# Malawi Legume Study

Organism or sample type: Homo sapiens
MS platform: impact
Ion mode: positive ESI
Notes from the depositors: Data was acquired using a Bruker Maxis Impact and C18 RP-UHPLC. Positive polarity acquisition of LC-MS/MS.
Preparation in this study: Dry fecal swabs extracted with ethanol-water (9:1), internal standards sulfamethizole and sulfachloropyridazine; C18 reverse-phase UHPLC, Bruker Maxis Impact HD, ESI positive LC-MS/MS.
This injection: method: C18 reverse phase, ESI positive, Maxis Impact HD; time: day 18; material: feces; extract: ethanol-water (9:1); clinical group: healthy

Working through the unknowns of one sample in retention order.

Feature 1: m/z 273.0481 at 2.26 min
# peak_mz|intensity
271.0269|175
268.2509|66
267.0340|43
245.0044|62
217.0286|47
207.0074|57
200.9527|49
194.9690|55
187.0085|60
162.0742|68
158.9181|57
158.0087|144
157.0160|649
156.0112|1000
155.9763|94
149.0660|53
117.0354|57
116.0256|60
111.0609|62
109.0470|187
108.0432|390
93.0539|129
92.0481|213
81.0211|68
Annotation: Tentative composition C9H13N4O2S2+.
Annotated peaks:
200.9527 C4HN4O2S2+ (C5H12 lost)
158.0087 C6H8NS2+ (C3H5N3O2 lost)
156.0112 C6H6NO2S+ (C3H7N3S lost)
Structure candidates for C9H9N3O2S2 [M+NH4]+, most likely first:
0.30 Sulfathiazole, Nc1ccc(S(=O)(=O)Nc2nccs2)cc1
0.70 none of these

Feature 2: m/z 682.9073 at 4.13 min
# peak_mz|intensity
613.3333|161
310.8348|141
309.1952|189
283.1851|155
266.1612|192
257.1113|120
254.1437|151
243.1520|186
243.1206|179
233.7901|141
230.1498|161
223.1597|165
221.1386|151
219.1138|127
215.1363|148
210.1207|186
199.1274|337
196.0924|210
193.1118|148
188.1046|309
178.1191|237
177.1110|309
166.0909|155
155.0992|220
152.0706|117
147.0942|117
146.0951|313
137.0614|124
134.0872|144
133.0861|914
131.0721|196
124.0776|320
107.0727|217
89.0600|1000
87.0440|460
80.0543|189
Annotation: Small ions: 89.0600 C4H9O2+, 87.0440 C4H7O2+. Often a marker: 89.0600 (polyethylene glycol unit); isomers are possible. Formula: undetermined. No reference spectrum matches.

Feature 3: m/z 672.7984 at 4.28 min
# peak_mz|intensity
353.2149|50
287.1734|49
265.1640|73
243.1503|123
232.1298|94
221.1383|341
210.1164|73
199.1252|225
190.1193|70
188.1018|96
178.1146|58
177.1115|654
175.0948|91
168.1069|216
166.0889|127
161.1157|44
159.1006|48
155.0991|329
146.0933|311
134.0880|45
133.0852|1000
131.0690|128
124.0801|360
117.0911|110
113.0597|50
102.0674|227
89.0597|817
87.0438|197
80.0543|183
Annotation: Small ions: 89.0597 C4H9O2+, 87.0438 C4H7O2+. Often a marker: 89.0597 (polyethylene glycol unit); isomers are possible. Formula: undetermined. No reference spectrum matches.

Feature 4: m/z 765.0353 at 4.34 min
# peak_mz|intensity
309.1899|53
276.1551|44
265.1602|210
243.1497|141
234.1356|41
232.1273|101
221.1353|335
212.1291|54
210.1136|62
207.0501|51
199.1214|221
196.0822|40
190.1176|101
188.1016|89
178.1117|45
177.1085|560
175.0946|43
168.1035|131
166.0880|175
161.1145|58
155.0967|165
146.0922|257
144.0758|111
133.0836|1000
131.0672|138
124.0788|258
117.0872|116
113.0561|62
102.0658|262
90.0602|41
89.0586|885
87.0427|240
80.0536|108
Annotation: Small ions: 144.0758 C5H10N3O2+, 89.0586 C4H9O2+. Often a marker: 89.0586 (polyethylene glycol unit); isomers are possible. Formula: undetermined. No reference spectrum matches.

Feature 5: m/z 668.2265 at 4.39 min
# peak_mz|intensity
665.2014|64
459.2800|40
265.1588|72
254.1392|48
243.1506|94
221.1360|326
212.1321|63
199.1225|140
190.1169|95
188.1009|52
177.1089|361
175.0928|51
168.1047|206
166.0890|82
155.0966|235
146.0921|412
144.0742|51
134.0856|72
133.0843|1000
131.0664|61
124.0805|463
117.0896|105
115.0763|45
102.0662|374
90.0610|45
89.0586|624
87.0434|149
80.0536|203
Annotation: Small ions: 89.0586 C4H9O2+, 87.0434 C4H7O2+. Often a marker: 89.0586 (polyethylene glycol unit); isomers are possible. Formula: undetermined. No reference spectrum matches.

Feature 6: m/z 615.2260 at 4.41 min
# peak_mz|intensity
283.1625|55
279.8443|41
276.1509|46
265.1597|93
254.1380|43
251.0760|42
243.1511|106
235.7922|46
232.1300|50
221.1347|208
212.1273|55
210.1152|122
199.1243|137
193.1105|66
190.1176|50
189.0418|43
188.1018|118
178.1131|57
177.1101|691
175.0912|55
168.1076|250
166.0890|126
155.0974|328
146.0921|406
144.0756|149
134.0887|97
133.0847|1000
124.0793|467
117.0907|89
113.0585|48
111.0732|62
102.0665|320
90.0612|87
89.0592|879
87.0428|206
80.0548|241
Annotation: Small ions: 144.0756 C5H10N3O2+, 89.0592 C4H9O2+. Often a marker: 89.0592 (polyethylene glycol unit); isomers are possible. Formula: undetermined. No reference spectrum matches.

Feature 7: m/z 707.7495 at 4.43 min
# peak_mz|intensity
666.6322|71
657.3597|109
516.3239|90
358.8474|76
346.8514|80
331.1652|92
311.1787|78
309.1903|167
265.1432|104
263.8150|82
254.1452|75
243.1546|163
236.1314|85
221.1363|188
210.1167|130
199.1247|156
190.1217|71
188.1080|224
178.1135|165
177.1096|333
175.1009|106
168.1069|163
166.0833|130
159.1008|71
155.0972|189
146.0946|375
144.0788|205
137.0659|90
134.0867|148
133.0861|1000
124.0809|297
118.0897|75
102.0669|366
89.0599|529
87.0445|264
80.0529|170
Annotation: Small ions: 89.0599 C4H9O2+, 87.0445 C4H7O2+. Often a marker: 89.0599 (polyethylene glycol unit); isomers are possible. Formula: undetermined. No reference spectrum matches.

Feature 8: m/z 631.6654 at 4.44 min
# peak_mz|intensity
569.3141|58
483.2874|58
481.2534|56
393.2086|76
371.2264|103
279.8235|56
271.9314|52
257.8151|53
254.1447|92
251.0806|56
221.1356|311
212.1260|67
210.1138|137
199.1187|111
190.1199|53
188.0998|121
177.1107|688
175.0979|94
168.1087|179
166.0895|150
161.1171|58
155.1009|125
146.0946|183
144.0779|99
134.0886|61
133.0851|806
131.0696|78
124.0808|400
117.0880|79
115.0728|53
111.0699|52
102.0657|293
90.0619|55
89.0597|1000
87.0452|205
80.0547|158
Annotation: Small ions: 89.0597 C4H9O2+, 87.0452 C4H7O2+. Often a marker: 89.0597 (polyethylene glycol unit); isomers are possible. Formula: undetermined. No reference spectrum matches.

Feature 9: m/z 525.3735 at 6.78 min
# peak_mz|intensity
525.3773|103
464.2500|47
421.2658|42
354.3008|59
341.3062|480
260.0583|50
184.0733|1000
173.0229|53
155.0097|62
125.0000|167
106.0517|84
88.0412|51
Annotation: The ion is C26H55NO7P+. Likely class: Glycerophospholipids. What was isolated is the M+1 isotope of that ion.
